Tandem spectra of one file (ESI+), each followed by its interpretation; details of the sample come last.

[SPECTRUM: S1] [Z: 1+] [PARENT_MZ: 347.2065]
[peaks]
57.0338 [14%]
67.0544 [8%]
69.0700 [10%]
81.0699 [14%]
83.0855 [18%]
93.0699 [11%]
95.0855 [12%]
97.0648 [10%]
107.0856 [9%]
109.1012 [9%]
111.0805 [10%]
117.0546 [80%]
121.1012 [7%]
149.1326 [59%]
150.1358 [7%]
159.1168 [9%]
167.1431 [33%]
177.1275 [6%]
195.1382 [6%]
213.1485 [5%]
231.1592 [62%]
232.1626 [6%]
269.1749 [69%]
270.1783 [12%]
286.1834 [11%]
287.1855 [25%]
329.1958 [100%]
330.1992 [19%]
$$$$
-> Tentative composition C17H31O7+. Elutes at 5.4 min.
Peaks: 329.1958: C17H29O6+ (H2O lost); 287.1855: C15H27O5+ (C2H4O2 lost); 269.1749: C15H25O4+ (C2H6O3 lost); 231.1592: C12H23O4+ (C5H8O3 lost); 213.1485: C12H21O3+ (C5H10O4 lost); 195.1382: C12H19O2+ (C5H12O5 lost); 177.1275: C12H17O+ (C5H14O6 lost); 167.1431: C11H19O+ (C6H12O6 lost); 159.1168: C12H15+ (C5H16O7 lost); 149.1326: C11H17+ (C6H14O7 lost); 121.1012: C9H13+; 117.0546: C5H9O3+; 111.0805: C7H11O+; 109.1012: C8H13+; 107.0856: C8H11+; 97.0648: C6H9O+; 95.0855: C7H11+; 93.0699: C7H9+; 83.0855: C6H11+; 81.0699: C6H9+; 69.0700: C5H9+; 67.0544: C5H7+; 57.0338: C3H5O+

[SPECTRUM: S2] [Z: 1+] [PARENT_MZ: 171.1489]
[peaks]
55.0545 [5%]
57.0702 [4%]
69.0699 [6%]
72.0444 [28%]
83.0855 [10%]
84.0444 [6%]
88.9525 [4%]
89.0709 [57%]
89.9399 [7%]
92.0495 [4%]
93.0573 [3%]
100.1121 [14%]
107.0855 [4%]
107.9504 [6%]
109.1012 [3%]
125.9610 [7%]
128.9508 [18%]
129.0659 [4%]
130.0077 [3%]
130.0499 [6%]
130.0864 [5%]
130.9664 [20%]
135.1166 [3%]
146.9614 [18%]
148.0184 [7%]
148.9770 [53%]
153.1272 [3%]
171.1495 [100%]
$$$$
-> Tentatively 3-Cyclohexyl-1,1-dimethylurea, CN(C)C(=O)NC1CCCCC1 or a related isomer (C9H18N2O, [M+H]+). Elutes at 5.5 min.

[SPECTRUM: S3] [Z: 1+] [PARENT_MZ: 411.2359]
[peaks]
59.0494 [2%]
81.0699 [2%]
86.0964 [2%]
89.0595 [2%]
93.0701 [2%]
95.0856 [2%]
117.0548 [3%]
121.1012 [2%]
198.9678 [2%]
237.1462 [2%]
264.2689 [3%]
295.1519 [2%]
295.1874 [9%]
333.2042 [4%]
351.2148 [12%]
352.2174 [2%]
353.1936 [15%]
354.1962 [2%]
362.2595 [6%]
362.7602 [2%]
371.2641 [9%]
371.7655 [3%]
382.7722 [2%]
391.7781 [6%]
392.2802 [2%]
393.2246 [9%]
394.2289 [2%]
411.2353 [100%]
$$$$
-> Precursor loses H2O to 393.2246, C2H4O2 to 351.2148. Fragments with one fitting formula: 121.1012 C9H13+, 117.0548 C5H9O3+, 95.0856 C7H11+, 93.0701 C7H9+, 89.0595 C4H9O2+, 86.0964 C5H12N+, 81.0699 C6H9+, 59.0494 C3H7O+. Formula: undetermined. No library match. Elutes at 5.6 min.

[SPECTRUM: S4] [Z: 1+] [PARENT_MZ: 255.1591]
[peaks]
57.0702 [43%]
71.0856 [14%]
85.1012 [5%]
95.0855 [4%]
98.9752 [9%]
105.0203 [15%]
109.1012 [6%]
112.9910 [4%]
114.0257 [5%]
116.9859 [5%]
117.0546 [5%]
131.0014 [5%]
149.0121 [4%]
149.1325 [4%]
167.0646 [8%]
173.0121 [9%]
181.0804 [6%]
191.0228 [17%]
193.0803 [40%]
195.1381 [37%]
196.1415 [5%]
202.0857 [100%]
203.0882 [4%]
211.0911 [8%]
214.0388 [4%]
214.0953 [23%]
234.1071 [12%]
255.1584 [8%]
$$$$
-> Tentative composition C14H23O4+. Much of the strong signal is not assigned to this ion. Elutes at 5.4 min.

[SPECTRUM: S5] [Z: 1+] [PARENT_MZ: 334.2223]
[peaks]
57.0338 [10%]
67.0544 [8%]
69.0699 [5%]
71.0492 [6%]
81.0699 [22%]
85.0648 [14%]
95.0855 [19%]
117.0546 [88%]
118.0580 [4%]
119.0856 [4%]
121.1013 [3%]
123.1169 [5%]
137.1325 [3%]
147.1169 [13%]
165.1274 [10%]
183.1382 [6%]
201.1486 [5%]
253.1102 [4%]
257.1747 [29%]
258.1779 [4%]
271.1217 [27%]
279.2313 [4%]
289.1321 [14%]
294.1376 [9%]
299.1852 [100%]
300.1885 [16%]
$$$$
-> Precursor loses H2O + NH3 to 299.1852. Fragments with one fitting formula: 117.0546 C5H9O3+, 95.0855 C7H11+, 85.0648 C5H9O+, 81.0699 C6H9+, 71.0492 C4H7O+, 67.0544 C5H7+, 57.0338 C3H5O+. Formula candidates: C16H32NO6+, score 0.42. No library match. Elutes at 5.6 min.

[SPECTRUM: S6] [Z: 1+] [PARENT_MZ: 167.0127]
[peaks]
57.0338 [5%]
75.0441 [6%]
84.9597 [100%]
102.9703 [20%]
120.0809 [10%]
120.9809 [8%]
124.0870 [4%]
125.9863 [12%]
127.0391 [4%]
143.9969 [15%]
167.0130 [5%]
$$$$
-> Reads as inorganic or metal-containing ion. Elutes at 5.4 min.

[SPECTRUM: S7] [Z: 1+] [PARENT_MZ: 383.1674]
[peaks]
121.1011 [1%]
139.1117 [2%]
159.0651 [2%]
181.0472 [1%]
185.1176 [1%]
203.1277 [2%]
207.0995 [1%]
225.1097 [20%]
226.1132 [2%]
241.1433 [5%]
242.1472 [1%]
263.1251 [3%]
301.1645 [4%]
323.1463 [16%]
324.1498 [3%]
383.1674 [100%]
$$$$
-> Tentative composition C17H28NaO8+. Elutes at 5.5 min.
Peaks: 383.1674: C17H28NaO8+ precursor; 323.1463: C15H24NaO6+ (C2H4O2 lost); 301.1645: C15H25O6+ (C2H3NaO2 lost); 263.1251: C13H20NaO4+ (C4H8O4 lost); 241.1433: C13H21O4+ (C4H7NaO4 lost); 225.1097: C10H18NaO4+ (C7H10O4 lost); 207.0995: C10H16NaO3+ (C7H12O5 lost); 203.1277: C10H19O4+ (C7H9NaO4 lost); 181.0472: C7H10NaO4+; 159.0651: C7H11O4+; 139.1117: C9H15O+; 121.1011: C9H13+

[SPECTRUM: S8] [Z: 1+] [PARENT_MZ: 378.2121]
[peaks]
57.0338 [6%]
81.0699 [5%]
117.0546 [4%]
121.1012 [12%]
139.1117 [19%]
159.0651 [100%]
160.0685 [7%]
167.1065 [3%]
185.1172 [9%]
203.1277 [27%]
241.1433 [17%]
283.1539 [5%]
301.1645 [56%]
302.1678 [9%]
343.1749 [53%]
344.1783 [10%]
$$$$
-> Tentative composition C17H32NO8+. Elutes at 5.5 min.
Peaks: 343.1749: C17H27O7+ (H2O + NH3 lost); 301.1645: C15H25O6+ (C2H7NO2 lost); 283.1539: C15H23O5+ (C2H9NO3 lost); 241.1433: C13H21O4+ (C4H11NO4 lost); 203.1277: C10H19O4+ (C7H13NO4 lost); 185.1172: C10H17O3+ (C7H15NO5 lost); 159.0651: C7H11O4+; 139.1117: C9H15O+; 121.1012: C9H13+; 81.0699: C6H9+; 57.0338: C3H5O+

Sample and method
Species: Baboon
Mass spectrometer: Q Exactive
Preparation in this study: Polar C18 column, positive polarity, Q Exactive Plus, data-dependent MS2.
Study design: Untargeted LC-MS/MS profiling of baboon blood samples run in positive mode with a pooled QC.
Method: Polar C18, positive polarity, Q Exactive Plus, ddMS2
Material: blood
Title: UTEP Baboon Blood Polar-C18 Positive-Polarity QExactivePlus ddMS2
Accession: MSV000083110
